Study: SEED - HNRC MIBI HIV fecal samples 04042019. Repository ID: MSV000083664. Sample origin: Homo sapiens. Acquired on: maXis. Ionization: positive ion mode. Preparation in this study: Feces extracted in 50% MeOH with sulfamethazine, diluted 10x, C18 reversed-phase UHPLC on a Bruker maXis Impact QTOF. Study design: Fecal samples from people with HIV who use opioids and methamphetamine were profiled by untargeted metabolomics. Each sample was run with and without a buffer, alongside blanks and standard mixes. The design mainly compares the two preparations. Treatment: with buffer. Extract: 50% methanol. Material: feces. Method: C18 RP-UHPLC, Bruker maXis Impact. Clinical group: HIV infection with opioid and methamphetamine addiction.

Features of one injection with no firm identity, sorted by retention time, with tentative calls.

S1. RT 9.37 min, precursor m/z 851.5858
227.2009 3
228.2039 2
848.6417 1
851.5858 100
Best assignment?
Tentatively CCCCCCCCCCCC(=O)OCCOCCOCCOCCOCCOCCOCCOCCOCCOCCOc1ccc(CCCCCCCC)cc1 or a related isomer (C46H84O12, [M+Na]+). Another ion of the same compound would help confirm this. (p = 0.66).
Assigned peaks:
- 227.2009 C14H27O2+
- 851.5858 C46H84NaO12+ (precursor)

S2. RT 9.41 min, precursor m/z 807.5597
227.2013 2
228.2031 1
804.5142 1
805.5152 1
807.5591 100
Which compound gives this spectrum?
The ion is C44H80NaO11+. Another ion of the same compound would help confirm this.

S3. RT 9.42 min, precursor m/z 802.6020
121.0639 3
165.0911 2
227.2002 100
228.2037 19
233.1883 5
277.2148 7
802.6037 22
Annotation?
Likely CCCCCCCCCCCC(=O)OCCOCCOCCOCCOCCOCCOCCOCCOCCOc1ccc(CCCCCCCC)cc1 or a close isomer (C44H80O11, [M+NH4]+). Likely class: Benzene and substituted derivatives. (p = 0.75).
Chance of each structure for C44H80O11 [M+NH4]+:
- CCCCCCCCCCCC(=O)OCCOCCOCCOCCOCCOCCOCCOCCOCCOc1ccc(CCCCCCCC)cc1, p=0.75
- other, p=0.25
Assigned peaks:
- 227.2002 C14H27O2+
- 233.1883 C16H25O+
- 277.2148 C18H29O2+
- 802.6037 C44H84NO11+ (precursor)

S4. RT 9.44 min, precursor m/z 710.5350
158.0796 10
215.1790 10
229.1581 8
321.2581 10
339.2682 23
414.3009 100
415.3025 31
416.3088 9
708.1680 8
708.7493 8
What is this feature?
Ion C44H72NO6+, likely [M+H]+ of C44H71NO6; structure open. Likely class: Steroids and steroid derivatives. This scan alone may not settle the call. (p = 0.90).
Chance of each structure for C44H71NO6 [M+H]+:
- CCCCCC=CCC=CCCCCCCCC(=O)OC1CCC2(C)C(CCC3C2CC(=O)C2(C)C(C(C)CCC(=O)NCC(=O)O)CCC32)C1 (in silico), p=0.17
- other, p=0.83
Assigned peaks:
- 215.1790 C16H23+
- 229.1581 C16H21O+
- 321.2581 C24H33+
- 339.2682 C24H35O+
- 414.3009 C26H40NO3+

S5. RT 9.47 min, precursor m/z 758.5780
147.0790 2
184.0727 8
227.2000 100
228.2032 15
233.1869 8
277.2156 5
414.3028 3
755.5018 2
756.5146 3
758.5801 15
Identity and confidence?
Likely CCCCCCCCCCCC(=O)OCCOCCOCCOCCOCCOCCOCCOCCOc1ccc(CCCCCCCC)cc1 or a close isomer (C42H76O10, [M+NH4]+). Likely class: Benzene and substituted derivatives. (p = 0.75).
Chance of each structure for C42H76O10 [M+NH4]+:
- CCCCCCCCCCCC(=O)OCCOCCOCCOCCOCCOCCOCCOCCOc1ccc(CCCCCCCC)cc1, p=0.75
- other, p=0.25
Assigned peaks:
- 227.2000 C14H27O2+
- 277.2156 C18H29O2+
- 758.5801 C42H80NO10+ (precursor)

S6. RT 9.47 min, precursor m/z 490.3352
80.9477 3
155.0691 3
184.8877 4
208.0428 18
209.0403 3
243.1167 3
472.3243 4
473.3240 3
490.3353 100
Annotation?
Mass differences fit H2O to 472.3243. Formula candidates: C23H49NNaO8+ (68% of fragment height); C29H48NO3S+ (68% of fragment height). Top candidate: [M+Na]+ of C23H49NO8. Assuming C23H49NNaO8+: assigned ions: 472.3243 C23H47NNaO7+, 208.0428 C4H11NNaO7+, 155.0691 C8H11O3+.

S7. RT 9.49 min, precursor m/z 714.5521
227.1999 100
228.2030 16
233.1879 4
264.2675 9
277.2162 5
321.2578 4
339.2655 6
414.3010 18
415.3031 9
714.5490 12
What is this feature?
Tentatively CCCCCCCCCCCC(=O)OCCOCCOCCOCCOCCOCCOCCOc1ccc(CCCCCCCC)cc1 or a related isomer (C40H72O9, [M+NH4]+). Likely class: Benzene and substituted derivatives. (p = 0.69).
Chance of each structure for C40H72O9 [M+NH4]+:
- CCCCCCCCCCCC(=O)OCCOCCOCCOCCOCCOCCOCCOc1ccc(CCCCCCCC)cc1, p=0.69
- other, p=0.31
Assigned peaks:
- 227.1999 C14H27O2+
- 233.1879 C16H25O+
- 264.2675 C18H34N+
- 277.2162 C18H29O2+
- 321.2578 C24H33+
- 339.2655 C24H35O+
- 415.3031 C23H43O6+
- 714.5490 C40H76NO9+ (precursor)

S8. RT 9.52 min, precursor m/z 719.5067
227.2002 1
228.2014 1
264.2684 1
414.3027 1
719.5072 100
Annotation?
The ion is C40H72NaO9+. Another ion of the same compound would help confirm this.

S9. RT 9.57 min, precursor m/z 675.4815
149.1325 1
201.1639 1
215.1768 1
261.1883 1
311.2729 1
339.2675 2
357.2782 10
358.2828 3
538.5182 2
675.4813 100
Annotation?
Low-mass fragments fit 149.1325 C11H17+.

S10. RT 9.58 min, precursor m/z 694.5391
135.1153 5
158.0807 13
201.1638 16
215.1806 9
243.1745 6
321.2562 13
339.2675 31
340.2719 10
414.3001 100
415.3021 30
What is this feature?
Tentatively CCCCCC=CCC=CCCCCCCCC(=O)OC1CCC2(C)C(CCC3C2CC(O)C2(C)C(C(C)CCC(=O)NCC(=O)O)CCC32)C1 or a related isomer (C44H73NO6, [M+H-H2O]+). (p = 0.57).
Chance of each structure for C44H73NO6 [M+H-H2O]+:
- CCCCCC=CCC=CCCCCCCCC(=O)OC1CCC2(C)C(CCC3C2CC(O)C2(C)C(C(C)CCC(=O)NCC(=O)O)CCC32)C1, p=0.57
- other, p=0.43
Assigned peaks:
- 158.0807 C7H12NO3+
- 201.1638 C15H21+
- 243.1745 C17H23O+
- 321.2562 C24H33+
- 339.2675 C24H35O+
- 414.3001 C26H40NO3+

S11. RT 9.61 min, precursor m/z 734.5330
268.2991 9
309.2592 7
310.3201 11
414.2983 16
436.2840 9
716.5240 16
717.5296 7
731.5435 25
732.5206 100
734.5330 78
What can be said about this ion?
Ion formula probably C44H73NNaO6+.

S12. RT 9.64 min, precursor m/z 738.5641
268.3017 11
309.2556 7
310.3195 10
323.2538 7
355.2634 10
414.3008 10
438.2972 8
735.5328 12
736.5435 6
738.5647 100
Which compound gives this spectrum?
Ion C44H77NNaO6+, likely [M+Na]+ of C44H77NO6; structure open. Another ion of the same compound would help confirm this. (p = 0.78).
Assigned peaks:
- 323.2538 C18H36NaO3+
- 355.2634 C24H35O2+
- 414.3008 C26H40NO3+
- 438.2972 C26H41NNaO3+
- 738.5647 C44H77NNaO6+ (precursor)

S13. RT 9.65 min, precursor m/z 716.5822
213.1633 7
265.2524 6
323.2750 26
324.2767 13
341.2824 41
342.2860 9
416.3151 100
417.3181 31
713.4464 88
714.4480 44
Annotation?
Ion formula probably C44H78NO6+.

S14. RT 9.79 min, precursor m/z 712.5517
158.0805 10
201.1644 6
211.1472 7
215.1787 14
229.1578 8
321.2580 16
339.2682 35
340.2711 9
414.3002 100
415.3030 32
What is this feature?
Tentatively CCCCCC=CCC=CCCCCCCCC(=O)OC1CCC2(C)C(CCC3C2CC(O)C2(C)C(C(C)CCC(=O)NCC(=O)O)CCC32)C1 or a related isomer (C44H73NO6, [M+H]+). Likely class: Steroids and steroid derivatives. This scan alone may not settle the call. (p = 0.54).
Chance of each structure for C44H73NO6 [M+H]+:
- CCCCCC=CCC=CCCCCCCCC(=O)OC1CCC2(C)C(CCC3C2CC(O)C2(C)C(C(C)CCC(=O)NCC(=O)O)CCC32)C1, p=0.54
- other, p=0.46
Assigned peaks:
- 158.0805 C7H12NO3+
- 201.1644 C15H21+
- 211.1472 C16H19+
- 215.1787 C16H23+
- 229.1578 C16H21O+
- 321.2580 C24H33+
- 339.2682 C24H35O+
- 414.3002 C26H40NO3+

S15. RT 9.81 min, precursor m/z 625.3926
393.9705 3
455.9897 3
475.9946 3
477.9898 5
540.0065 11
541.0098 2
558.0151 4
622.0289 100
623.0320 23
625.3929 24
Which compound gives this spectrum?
Ion formula probably C32H58NaO10+. Another ion of the same compound would help confirm this. Much of the strong signal is not assigned to this ion.
